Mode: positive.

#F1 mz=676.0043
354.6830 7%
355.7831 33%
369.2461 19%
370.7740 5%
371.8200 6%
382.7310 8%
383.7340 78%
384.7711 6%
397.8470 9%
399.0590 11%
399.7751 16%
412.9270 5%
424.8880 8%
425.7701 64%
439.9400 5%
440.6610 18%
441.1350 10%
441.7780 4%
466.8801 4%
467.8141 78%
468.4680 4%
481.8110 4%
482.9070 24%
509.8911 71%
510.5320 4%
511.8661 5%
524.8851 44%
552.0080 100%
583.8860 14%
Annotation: Likely inorganic or metal-containing ion. Confidence 0.65. Elutes at 3137 s.

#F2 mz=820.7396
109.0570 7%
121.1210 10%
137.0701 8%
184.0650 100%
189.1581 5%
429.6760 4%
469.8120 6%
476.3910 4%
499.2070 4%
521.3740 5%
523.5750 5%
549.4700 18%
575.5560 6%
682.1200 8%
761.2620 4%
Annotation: Tentative composition C51H98NO6+. Some main peaks are unassigned, so the spectrum may be mixed. Elutes at 3137 s.

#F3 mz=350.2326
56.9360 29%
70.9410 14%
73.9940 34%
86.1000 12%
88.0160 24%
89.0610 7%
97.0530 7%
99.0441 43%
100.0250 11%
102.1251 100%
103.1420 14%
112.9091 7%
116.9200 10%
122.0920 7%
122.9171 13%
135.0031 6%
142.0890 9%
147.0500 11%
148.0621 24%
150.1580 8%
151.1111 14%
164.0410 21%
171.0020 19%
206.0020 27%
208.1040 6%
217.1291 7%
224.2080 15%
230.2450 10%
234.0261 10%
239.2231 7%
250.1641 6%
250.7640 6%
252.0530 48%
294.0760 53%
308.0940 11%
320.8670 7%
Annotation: Tentative composition C20H32NO4+. Some main peaks are unassigned, so the spectrum may be mixed. Elutes at 3137 s.

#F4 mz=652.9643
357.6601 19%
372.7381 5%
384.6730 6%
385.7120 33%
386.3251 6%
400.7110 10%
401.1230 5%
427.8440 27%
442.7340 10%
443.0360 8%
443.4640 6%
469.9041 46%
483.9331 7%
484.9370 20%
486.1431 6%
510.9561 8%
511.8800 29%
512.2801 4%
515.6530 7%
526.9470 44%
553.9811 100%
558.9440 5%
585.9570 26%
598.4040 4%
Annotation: Likely inorganic or metal-containing ion. Confidence 0.65. Elutes at 3139 s.

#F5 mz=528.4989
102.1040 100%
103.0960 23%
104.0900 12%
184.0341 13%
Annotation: Candidate ion formulas, none certain: C32H66NO4+, score 0.20. Elutes at 3139 s.

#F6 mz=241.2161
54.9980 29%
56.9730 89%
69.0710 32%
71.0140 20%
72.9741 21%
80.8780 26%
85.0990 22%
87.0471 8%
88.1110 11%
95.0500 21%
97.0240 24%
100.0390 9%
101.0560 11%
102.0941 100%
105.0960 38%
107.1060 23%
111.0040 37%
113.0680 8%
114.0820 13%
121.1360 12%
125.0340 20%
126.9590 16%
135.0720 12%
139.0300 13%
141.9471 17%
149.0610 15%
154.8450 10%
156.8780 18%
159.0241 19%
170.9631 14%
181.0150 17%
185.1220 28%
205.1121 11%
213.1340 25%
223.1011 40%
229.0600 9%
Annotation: Tentative composition C15H29O2+. Some main peaks are unassigned, so the spectrum may be mixed. Elutes at 3138 s.

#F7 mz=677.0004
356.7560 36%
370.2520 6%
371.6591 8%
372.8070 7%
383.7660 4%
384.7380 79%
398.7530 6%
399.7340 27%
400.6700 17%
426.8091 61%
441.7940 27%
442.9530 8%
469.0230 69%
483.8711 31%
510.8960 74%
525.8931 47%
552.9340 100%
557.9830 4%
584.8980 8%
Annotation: Likely inorganic or metal-containing ion. Confidence 0.65. Elutes at 3139 s.

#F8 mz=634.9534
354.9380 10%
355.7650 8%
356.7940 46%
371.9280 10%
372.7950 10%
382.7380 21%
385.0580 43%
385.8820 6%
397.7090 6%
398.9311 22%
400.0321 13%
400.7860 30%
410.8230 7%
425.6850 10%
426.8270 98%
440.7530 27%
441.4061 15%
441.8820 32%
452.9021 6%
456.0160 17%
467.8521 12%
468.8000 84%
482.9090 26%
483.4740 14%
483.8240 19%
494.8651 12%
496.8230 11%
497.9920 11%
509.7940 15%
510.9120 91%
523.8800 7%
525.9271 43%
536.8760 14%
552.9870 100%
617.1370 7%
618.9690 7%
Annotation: Likely inorganic or metal-containing ion. Confidence 0.65. Elutes at 3139 s.

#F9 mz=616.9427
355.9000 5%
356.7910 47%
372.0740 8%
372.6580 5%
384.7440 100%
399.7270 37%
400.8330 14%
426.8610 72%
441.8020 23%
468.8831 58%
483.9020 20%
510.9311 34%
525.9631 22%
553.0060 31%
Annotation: Likely inorganic or metal-containing ion. Confidence 0.65. Elutes at 3139 s.

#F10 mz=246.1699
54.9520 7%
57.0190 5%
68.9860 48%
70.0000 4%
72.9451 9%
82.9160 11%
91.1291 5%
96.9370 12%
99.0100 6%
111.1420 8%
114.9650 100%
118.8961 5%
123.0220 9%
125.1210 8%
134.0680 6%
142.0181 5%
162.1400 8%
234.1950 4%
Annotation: Tentative composition C12H24NO4+. Some main peaks are unassigned, so the spectrum may be mixed. Elutes at 3138 s.

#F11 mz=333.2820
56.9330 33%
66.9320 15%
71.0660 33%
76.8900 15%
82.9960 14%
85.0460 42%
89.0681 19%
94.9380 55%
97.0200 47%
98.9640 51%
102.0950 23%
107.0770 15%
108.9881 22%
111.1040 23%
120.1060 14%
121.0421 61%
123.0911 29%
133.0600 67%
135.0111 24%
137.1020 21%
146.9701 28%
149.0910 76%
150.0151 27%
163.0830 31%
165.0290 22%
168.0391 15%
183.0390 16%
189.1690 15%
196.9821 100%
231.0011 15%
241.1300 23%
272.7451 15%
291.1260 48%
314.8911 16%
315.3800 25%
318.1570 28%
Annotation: Unknown. Elutes at 3138 s.

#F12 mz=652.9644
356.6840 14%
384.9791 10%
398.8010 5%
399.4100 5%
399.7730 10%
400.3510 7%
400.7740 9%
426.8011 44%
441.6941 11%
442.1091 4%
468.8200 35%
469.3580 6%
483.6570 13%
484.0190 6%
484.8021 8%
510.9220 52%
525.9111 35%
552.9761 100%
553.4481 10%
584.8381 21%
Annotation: Likely inorganic or metal-containing ion. Confidence 0.65. Elutes at 3137 s.

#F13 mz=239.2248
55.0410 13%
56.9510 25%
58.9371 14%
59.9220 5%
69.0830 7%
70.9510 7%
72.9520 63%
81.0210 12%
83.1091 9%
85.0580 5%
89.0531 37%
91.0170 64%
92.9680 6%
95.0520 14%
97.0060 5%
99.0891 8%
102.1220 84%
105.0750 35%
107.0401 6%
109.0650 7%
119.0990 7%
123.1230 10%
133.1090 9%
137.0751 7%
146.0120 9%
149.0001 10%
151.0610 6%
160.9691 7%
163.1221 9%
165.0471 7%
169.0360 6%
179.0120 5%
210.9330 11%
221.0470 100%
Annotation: No confident match or formula. Elutes at 3138 s.

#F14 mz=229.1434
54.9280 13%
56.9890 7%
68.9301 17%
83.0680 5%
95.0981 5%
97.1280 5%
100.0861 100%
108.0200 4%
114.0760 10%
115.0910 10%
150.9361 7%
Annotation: Tentative composition C12H21O4+. This ion alone may not settle the call. Some main peaks are unassigned, so the spectrum may be mixed. Elutes at 3139 s.

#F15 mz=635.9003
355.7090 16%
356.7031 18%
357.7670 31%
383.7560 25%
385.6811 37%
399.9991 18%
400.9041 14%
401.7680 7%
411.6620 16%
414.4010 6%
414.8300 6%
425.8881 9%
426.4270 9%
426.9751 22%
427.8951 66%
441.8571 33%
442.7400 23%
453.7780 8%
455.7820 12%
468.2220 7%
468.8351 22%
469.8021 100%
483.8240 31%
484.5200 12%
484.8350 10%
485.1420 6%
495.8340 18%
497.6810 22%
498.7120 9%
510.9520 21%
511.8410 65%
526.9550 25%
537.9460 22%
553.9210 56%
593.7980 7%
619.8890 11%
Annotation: Likely inorganic or metal-containing ion. Confidence 0.65. Elutes at 3138 s.

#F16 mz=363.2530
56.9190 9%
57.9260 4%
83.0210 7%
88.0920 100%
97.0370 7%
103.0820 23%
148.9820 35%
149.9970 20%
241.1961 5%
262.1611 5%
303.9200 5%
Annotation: Tentative composition C22H35O4+. Some main peaks are unassigned, so the spectrum may be mixed. Elutes at 3138 s.

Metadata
Organism or sample type: Homo sapiens
Acquired on: Orbitrap Eclipse
Study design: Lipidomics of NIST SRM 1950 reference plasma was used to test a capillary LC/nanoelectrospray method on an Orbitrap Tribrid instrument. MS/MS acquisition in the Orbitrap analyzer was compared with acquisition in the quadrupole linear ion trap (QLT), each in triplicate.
Method: MS/MS in quadrupole linear ion trap
Material: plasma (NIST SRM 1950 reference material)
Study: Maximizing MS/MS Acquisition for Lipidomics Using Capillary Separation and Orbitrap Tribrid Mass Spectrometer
